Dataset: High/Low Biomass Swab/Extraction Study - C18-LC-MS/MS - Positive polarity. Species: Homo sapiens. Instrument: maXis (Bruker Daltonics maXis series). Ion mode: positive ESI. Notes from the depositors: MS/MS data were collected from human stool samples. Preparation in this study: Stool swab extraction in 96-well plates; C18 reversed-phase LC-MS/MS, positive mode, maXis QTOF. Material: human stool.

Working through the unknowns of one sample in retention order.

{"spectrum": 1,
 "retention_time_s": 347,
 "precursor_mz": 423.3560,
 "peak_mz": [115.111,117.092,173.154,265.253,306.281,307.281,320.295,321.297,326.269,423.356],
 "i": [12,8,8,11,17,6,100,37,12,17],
 "annotation": ["C7H15O+","C6H13O2+","C10H21O2+","C18H33O+ (loss of C7H14N2O2)","C20H36NO+ (loss of C5H11NO2)","","C21H38NO+ (loss of C4H9NO2)","","C19H36NO3+ (loss of C6H11N)","C25H47N2O3+ precursor"]}
Annotation: Best ion formula, uncertain: C25H47N2O3+. This scan alone may not settle the call.
Possible structures for C25H46N2O3 [M+H]+ (probability): CCCCCC=CCC=CCCCCCCCC(=O)NCCC[N+](C)(C)CC(=O)[O-], p=0.34; none of these, p=0.66

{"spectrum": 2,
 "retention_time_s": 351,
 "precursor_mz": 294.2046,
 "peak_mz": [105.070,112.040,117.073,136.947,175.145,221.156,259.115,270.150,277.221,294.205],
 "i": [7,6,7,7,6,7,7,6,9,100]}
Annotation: Best ion formula, uncertain: C15H29NNaO3+. Another ion of the same compound would help confirm this.

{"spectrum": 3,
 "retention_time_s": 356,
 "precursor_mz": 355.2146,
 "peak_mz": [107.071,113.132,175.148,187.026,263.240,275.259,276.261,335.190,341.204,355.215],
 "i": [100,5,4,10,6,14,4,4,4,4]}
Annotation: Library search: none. No formula scored well. Losses from the precursor: SO3 to 275.259. Low-mass fragments fit 113.132 C8H17+.

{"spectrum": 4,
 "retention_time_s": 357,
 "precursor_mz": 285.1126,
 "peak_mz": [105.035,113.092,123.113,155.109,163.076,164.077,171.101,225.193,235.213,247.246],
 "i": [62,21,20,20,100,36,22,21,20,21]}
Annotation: C17H17O4+; most likely C17H16O4 as [M+H]+. No structure assigned. Much of the strong signal is not assigned to this ion.

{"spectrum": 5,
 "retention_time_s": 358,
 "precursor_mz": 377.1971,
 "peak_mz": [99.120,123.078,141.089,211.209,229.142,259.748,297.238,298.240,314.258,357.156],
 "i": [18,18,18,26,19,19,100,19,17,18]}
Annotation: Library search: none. No formula scored well. Losses from the precursor: SO3 to 297.238.

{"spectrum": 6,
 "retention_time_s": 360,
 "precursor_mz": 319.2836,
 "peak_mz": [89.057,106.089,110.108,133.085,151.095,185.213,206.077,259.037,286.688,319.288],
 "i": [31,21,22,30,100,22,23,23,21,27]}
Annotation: Best ion formula, uncertain: C18H39O4+. This scan alone may not settle the call. Much of the strong signal is not assigned to this ion.

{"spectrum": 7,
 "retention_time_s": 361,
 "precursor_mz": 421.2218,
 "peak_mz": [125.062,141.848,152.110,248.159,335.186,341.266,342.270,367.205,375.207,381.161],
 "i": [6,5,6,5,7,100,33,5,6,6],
 "annotation": ["","","","","","C18H38NaO4+ (loss of SO3)","","","",""]}
Annotation: C18H38NaO7S+; most likely C18H38O7S as [M+Na]+. No structure assigned. This scan alone may not settle the call.
Possible structures for C18H38O7S [M+Na]+ (probability): 2-[2-(2-dodecoxyethoxy)ethoxy]ethyl hydrogen sulfate, CCCCCCCCCCCCOCCOCCOCCOS(=O)(=O)O, p=0.33; none of these, p=0.67

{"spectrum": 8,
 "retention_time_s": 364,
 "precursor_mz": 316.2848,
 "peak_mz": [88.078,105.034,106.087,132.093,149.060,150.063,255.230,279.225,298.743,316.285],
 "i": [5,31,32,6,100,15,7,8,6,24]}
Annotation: Best ion formula, uncertain: C18H38NO3+.

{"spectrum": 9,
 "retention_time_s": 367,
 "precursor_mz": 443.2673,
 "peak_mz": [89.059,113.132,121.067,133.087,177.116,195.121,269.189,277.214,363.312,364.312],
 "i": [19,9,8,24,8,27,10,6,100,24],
 "annotation": ["C4H9O2+","C8H17+","","C6H13O3+","","","","C18H29O2+ (loss of C2H14O6S)","C20H43O5+ (loss of SO3)",""]}
Annotation: [M+H]+ of C20H42O8S; a weak lead is CCCCCCCCCCCCOCCOCCOCCOCCOS(=O)(=O)O or something close to it. Likely class: Organic sulfuric acids and derivatives. This scan alone may not settle the call.
Possible structures for C20H42O8S [M+H]+ (probability): CCCCCCCCCCCCOCCOCCOCCOCCOS(=O)(=O)O, p=0.70; none of these, p=0.30

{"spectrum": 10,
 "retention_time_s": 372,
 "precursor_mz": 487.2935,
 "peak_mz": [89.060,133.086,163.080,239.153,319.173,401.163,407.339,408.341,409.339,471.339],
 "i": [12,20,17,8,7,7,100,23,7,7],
 "annotation": ["C4H9O2+","C6H13O3+","C7H15O2S+","","","","C22H47O6+ (loss of SO3)","","",""]}
Annotation: [M+H]+ of C22H46O9S; a weak lead is C12-alkyl-5-ethoxy-sulfate, CCCCCCCCCCCCOCCOCCOCCOCCOCCOS(=O)(=O)O or something close to it. This scan alone may not settle the call.
Possible structures for C22H46O9S [M+H]+ (probability): C12-alkyl-5-ethoxy-sulfate, CCCCCCCCCCCCOCCOCCOCCOCCOCCOS(=O)(=O)O, p=0.69; none of these, p=0.31

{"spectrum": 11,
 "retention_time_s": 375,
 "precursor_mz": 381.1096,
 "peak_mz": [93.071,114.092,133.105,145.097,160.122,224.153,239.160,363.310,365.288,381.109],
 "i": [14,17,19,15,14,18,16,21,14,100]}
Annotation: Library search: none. No formula scored well. Low-mass fragments fit 114.092 C6H12NO+, 93.071 C7H9+.

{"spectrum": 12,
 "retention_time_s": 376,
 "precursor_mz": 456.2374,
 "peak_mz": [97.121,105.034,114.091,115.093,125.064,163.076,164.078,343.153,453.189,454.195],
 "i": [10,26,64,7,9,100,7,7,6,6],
 "annotation": ["","C7H5O+","C6H12NO+","","","C10H11O2+","","C20H23O5+ (loss of C6H11NO)","",""]}
Annotation: Best ion formula, uncertain: C26H34NO6+.

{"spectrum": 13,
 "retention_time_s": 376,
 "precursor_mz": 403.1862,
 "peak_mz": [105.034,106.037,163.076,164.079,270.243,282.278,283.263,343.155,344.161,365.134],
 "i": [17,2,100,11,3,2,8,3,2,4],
 "annotation": ["C7H5O+","","C10H11O2+","","","","","","",""]}
Annotation: Best ion formula, uncertain: C21H27N2O6+.

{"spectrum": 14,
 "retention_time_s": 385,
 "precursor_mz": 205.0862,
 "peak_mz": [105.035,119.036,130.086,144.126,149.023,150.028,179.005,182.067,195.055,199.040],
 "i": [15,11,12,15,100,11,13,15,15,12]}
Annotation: Best ion formula, uncertain: C12H13O3+. Much of the strong signal is not assigned to this ion.

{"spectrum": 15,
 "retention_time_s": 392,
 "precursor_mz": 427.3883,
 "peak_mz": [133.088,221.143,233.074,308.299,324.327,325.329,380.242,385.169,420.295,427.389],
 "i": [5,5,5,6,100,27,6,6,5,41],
 "annotation": ["","","","","C21H42NO+ (loss of C4H9NO2)","","","","","C25H51N2O3+ precursor"]}
Annotation: [M+H]+ of C25H50N2O3; a weak lead is carboxymethyl-dimethyl-[3-(octadecanoylamino)propyl]azanium, CCCCCCCCCCCCCCCCCC(=O)NCCC[N+](C)(C)CC(=O)[O-] or something close to it. This scan alone may not settle the call.
Possible structures for C25H50N2O3 [M+H]+ (probability): carboxymethyl-dimethyl-[3-(octadecanoylamino)propyl]azanium, CCCCCCCCCCCCCCCCCC(=O)NCCC[N+](C)(C)CC(=O)[O-], p=0.58; none of these, p=0.42

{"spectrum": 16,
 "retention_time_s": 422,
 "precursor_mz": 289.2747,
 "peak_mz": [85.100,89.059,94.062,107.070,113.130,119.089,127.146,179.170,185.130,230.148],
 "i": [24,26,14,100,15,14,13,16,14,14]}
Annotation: Best ion formula, uncertain: C17H37O3+. This scan alone may not settle the call.

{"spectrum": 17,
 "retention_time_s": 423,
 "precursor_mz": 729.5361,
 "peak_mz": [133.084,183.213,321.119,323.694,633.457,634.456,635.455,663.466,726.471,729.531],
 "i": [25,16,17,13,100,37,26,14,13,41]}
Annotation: Best ion formula, uncertain: C37H77O13+. This scan alone may not settle the call.

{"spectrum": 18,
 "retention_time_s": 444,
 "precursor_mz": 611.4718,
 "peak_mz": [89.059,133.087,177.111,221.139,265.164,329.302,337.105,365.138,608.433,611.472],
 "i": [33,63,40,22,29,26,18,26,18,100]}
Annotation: Best ion formula, uncertain: C32H67O10+.

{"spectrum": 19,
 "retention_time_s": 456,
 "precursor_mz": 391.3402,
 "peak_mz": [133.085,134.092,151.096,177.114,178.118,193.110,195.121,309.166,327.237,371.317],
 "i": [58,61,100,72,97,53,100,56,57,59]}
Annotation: Best ion formula, uncertain: C22H47O5+. This scan alone may not settle the call. Much of the strong signal is not assigned to this ion.

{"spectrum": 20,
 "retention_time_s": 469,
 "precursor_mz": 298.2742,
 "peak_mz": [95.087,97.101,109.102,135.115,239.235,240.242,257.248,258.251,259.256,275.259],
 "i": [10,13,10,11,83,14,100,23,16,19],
 "annotation": ["C7H11+","C7H13+","C8H13+ (loss of C10H23NO2)","","C16H31O+ (loss of C2H5NO)","","C16H33O2+ (loss of C2H3N)","","",""]}
Annotation: Ion formula C18H36NO2+; adduct and structure open. This scan alone may not settle the call.

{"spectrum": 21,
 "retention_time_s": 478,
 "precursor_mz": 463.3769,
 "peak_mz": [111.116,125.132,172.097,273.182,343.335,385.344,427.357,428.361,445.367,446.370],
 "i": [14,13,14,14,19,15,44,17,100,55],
 "annotation": ["C8H15+","C9H17+","","","C25H43+ (loss of C4H8O4)","C27H45O+ (loss of C2H6O3)","C29H47O2+ (loss of 2 H2O)","","C29H49O3+ (loss of H2O)",""]}
Annotation: Best ion formula, uncertain: C29H51O4+. This scan alone may not settle the call.

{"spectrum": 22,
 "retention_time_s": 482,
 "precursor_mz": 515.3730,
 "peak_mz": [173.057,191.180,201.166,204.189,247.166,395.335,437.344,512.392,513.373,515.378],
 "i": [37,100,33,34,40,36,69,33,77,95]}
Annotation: Best ion formula, uncertain: C32H51O5+. Much of the strong signal is not assigned to this ion.

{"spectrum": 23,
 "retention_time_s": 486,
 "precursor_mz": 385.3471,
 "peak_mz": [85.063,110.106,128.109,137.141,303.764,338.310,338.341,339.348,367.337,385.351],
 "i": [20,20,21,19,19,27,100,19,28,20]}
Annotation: Best ion formula, uncertain: C27H45O+. Much of the strong signal is not assigned to this ion.

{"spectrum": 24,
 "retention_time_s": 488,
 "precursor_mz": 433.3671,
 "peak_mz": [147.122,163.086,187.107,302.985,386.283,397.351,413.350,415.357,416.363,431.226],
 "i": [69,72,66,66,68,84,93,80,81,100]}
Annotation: Best ion formula, uncertain: C28H49O3+. Much of the strong signal is not assigned to this ion.

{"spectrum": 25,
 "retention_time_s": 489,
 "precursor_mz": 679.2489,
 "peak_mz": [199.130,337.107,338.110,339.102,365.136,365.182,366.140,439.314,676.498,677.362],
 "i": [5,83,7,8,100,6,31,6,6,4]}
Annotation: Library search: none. Ranked ion formulas (unconfirmed): C33H40N2NaO12+ (77% of fragment height).

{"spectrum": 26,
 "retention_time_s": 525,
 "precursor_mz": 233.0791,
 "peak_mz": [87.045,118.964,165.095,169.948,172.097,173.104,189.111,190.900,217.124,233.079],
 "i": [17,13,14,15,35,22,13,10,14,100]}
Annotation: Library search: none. Ranked ion formulas (unconfirmed): C8H14ClN4O2+ (46% of fragment height). Low-mass fragments fit 87.045 C4H7O2+.

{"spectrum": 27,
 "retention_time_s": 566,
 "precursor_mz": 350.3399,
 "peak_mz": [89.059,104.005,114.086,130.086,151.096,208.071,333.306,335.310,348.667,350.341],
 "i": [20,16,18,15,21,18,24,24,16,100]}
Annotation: Best ion formula, uncertain: C23H44NO+. The call may need more than this one scan. Much of the strong signal is not assigned to this ion.

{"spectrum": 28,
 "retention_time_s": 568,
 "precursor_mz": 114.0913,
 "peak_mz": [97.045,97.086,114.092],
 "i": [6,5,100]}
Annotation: Best ion formula, uncertain: C6H12NO+. This scan alone may not settle the call.
